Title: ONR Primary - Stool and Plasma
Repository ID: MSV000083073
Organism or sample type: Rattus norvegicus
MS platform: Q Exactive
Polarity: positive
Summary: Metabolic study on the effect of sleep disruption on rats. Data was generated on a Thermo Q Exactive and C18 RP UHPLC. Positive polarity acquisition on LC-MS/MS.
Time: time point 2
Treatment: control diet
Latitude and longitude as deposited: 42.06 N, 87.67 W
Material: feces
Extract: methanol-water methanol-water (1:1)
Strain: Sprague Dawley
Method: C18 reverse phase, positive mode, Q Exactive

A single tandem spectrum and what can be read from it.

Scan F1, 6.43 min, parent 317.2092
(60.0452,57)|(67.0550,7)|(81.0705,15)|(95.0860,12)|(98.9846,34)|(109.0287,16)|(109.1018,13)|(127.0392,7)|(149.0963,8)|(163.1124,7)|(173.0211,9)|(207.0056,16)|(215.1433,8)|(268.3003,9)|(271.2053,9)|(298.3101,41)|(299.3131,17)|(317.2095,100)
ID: Tentative composition C18H30NaO3+. Another ion of the same compound would help confirm this.
